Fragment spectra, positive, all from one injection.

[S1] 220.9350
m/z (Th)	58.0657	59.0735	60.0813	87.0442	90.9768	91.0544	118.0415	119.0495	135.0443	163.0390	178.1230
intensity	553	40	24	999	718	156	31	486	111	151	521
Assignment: Unassigned. Eluted at 228 s.

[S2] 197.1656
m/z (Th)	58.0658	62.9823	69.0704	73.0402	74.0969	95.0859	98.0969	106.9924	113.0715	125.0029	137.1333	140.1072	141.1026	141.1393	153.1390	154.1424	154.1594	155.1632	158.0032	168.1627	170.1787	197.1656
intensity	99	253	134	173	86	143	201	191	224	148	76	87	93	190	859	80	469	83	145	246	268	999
label	C3H8N+	-	C5H9+	C2H5N2O+	C4H12N+	C7H11+	C6H12N+	-	C5H9N2O+	-	C10H17+	C8H14NO+	C7H13N2O+	C8H17N2+	C9H17N2+	-	C10H20N+	-	-	-	-	C11H21N2O+ (precursor)
Assignment: Ion formula probably C11H21N2O+. Eluted at 226 s.
Possible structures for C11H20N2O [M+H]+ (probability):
CC(C)=CCCC(C)=CCNC(N)=O (in silico): 0.15
other: 0.85

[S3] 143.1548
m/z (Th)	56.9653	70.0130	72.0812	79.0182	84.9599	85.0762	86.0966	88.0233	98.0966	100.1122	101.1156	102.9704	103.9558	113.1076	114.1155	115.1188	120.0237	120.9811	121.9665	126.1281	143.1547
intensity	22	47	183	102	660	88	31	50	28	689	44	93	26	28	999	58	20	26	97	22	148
label	-	-	C4H10N+	-	-	C4H9N2+	-	-	-	C6H14N+	-	-	-	-	-	-	-	-	-	-	C8H19N2+ (precursor)
Assignment: C8H19N2+; most likely C8H18N2 as [M+H]+. No structure assigned. Eluted at 219 s.

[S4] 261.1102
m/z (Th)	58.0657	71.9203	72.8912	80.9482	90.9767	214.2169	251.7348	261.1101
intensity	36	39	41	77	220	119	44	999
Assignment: Composition C13H18NaO4+; not identified further. This ion alone may not settle the call. Eluted at 231 s.

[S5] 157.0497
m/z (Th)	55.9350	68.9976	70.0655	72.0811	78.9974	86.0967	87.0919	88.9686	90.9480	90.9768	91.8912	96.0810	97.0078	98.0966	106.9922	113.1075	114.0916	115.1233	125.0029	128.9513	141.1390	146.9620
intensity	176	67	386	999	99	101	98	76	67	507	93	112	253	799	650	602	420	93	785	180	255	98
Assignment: Unknown. Eluted at 220 s.

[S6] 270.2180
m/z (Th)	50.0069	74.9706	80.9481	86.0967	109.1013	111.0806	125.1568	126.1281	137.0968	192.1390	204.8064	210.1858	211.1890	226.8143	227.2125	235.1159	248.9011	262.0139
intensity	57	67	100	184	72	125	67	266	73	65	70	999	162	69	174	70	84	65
label	-	-	-	C5H12N+	C8H13+	C7H11O+	-	C8H16N+	C9H13O+	C12H18NO+	-	C13H24NO+	-	-	C13H27N2O+	-	-	-
Assignment: C14H28N3O2+; most likely C14H27N3O2 as [M+H]+. No structure assigned. Eluted at 199 s.
Possible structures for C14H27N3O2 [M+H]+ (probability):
CC(C)C(C(=O)NN)N1CCC2(O)CCCCC2C1: 0.07
CCCC(C(=O)NN)N1CCC2(O)CCCCC2C1: 0.06
other: 0.87

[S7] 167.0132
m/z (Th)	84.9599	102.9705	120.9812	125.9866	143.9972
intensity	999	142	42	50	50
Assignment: Likely inorganic or metal-containing ion. Eluted at 201 s.

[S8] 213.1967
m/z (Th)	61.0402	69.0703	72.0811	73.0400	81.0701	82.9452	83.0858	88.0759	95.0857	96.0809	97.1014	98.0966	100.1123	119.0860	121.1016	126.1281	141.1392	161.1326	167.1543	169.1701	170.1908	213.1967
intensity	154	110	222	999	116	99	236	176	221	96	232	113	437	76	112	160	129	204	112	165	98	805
label	-	C5H9+	C4H10N+	C2H5N2O+	C6H9+	-	C6H11+	C4H10NO+	C7H11+	C6H10N+	C7H13+	C6H12N+	C6H14N+	-	C9H13+	C8H16N+	C8H17N2+	-	C10H19N2+	C10H21N2+	C11H24N+	C12H25N2O+ (precursor)
Assignment: C12H25N2O+; most likely C12H24N2O as [M+H]+. No structure assigned. Eluted at 223 s.

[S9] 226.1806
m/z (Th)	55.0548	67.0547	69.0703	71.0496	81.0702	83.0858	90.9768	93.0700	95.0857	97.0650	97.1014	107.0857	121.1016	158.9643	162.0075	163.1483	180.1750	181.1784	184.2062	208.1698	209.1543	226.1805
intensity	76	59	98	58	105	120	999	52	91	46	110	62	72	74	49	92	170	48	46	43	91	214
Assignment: Ion formula probably C13H24NO2+. Much of the strong signal is not assigned to this ion. Eluted at 229 s.

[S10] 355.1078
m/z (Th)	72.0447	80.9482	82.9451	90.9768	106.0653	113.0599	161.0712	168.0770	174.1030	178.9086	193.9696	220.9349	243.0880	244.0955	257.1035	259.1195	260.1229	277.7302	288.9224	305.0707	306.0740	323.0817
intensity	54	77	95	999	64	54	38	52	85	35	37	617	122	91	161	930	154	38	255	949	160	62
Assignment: Composition C14H19N4O5S+; not identified further. This scan alone may not settle the call. Eluted at 225 s.

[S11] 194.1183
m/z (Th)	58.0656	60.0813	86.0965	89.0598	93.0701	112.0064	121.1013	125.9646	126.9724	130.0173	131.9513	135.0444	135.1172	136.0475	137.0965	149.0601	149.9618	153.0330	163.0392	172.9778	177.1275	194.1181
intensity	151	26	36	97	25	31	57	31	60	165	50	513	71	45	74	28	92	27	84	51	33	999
label	C3H8N+	C3H10N+	C5H12N+	-	C7H9+	-	C9H13+	-	-	-	-	C8H7O2+	C10H15+	-	C9H13O+	C9H9O2+	-	-	-	-	-	C11H16NO2+ (precursor)
Assignment: Ion formula probably C11H16NO2+. Eluted at 220 s.
Possible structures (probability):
(3-carboxyphenyl)methyl-trimethylazanium, C[N+](C)(C)Cc1cccc(C(=O)O)c1 as [M]+: 0.34
(4-carboxyphenyl)methyl-trimethylazanium, C[N+](C)(C)Cc1ccc(C(=O)O)cc1 as [M]+: 0.12
1,3-Benzodioxolylbutanamine, CCC(N)Cc1ccc2c(c1)OCO2 as [M+H]+: 0.05
other: 0.49

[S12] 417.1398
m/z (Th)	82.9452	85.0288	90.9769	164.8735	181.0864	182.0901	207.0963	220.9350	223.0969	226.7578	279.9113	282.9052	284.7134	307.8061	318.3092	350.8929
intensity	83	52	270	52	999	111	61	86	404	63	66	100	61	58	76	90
label	-	C4H5O2+	-	-	C10H13O3+	-	-	-	C12H15O4+	-	-	-	-	-	-	-
Assignment: Ion formula probably C18H25O11+. Eluted at 208 s.

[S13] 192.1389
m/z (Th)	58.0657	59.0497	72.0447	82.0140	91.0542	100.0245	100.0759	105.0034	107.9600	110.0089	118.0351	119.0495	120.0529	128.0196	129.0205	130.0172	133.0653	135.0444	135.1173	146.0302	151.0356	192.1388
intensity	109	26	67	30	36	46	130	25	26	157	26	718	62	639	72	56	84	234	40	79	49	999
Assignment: [M+H]+ of C12H17NO, probably DEET, CCN(CC)C(=O)c1cccc(C)c1. Eluted at 230 s.

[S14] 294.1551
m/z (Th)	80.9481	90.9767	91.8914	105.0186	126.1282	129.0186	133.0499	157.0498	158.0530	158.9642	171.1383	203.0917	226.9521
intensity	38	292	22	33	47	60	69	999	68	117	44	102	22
label	-	-	-	-	-	C5H5O4+	C5H9O4+	C7H9O4+	-	-	C10H19O2+	C9H15O5+	-
Assignment: [M+NH4]+ of C12H20O7, probably Triethyl citrate, CCOC(=O)CC(O)(CC(=O)OCC)C(=O)OCC. Likely class: Carboxylic acids and derivatives. Eluted at 219 s.
Possible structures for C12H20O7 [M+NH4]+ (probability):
Triethyl citrate, CCOC(=O)CC(O)(CC(=O)OCC)C(=O)OCC: 0.89
other: 0.11

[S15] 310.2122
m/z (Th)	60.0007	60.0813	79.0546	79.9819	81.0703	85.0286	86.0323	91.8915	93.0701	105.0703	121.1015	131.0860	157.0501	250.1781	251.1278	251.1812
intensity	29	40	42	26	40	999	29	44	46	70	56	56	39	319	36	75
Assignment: Small ions: 131.0860 C10H11+, 121.1015 C9H13+, 105.0703 C8H9+, 85.0286 C4H5O2+. Often a marker: 85.0286 (the acylcarnitine marker); isomers are possible. Eluted at 200 s.

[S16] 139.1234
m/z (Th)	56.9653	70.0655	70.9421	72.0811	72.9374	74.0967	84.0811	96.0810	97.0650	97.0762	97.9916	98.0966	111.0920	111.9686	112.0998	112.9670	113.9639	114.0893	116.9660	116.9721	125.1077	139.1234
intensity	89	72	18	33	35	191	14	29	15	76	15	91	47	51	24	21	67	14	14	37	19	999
label	-	C4H8N+	-	C4H10N+	-	C4H12N+	C5H10N+	C6H10N+	-	C5H9N2+	-	C6H12N+	C6H11N2+	-	-	-	-	-	-	-	C7H13N2+	C8H15N2+ (precursor)
Assignment: Ion formula probably C8H15N2+. This spectrum alone may not be enough to confirm it. Eluted at 210 s.

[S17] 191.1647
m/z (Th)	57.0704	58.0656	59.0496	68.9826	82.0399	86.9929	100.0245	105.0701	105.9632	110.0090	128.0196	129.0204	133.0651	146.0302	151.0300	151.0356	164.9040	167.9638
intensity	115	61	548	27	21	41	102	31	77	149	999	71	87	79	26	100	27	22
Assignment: C10H23O3+; most likely C10H22O3 as [M+H]+. No structure assigned. Much of the strong signal is not assigned to this ion. Eluted at 220 s.

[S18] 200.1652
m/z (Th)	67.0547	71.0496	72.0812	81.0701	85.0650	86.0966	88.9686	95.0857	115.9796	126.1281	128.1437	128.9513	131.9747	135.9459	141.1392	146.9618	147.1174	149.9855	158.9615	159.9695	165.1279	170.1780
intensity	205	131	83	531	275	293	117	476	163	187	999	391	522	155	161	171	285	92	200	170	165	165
label	C5H7+	C4H7O+	-	C6H9+	C5H9O+	-	-	C7H11+	-	-	-	-	-	-	-	-	C11H15+	-	-	-	C11H17O+	-
Assignment: Composition C11H22NO2+; not identified further. This scan alone may not settle the call. Eluted at 207 s.

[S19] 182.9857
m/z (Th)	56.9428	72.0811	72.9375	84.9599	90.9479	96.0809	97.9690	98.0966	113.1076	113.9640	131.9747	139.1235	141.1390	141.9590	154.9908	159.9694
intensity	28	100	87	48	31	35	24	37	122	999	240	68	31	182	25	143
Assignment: Likely inorganic or metal-containing ion. Eluted at 229 s.

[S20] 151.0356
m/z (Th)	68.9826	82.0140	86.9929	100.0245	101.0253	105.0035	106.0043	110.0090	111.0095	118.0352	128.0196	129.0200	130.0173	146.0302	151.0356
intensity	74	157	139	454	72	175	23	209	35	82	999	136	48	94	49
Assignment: Likely magnesium adduct ion: MgC5H7N2O2+. Eluted at 213 s.

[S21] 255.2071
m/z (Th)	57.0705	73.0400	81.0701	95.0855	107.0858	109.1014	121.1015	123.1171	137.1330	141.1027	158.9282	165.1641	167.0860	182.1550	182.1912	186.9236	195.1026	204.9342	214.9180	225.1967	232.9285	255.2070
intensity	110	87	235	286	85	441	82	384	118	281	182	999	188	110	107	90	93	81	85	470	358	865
label	C4H9+	C2H5N2O+	C6H9+	C7H11+	C8H11+	C8H13+	C9H13+	C9H15+	C10H17+	C7H13N2O+	-	C12H21+	-	C11H20NO+	C12H24N+	-	-	-	-	C13H25N2O+	-	C14H27N2O2+ (precursor)
Assignment: Ion formula probably C14H27N2O2+. Eluted at 222 s.

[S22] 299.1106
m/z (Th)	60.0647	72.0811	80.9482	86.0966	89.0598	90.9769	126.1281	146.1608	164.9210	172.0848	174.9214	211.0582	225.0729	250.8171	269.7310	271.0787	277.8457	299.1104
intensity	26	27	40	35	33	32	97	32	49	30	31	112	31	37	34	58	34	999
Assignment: Precursor loses C2H4 to 271.0787. Small ions: 89.0598 C4H9O2+, 86.0966 C5H12N+, 72.0811 C4H10N+. Often a marker: 89.0598 (polyethylene glycol unit), 86.0966 (leucine or isoleucine immonium); isomers are possible. Eluted at 219 s.

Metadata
Species: Homo sapiens
Acquired on: Q Exactive
Sample: material: serum
Data set: U19 T1000 Serum Untargeted Metabolomics
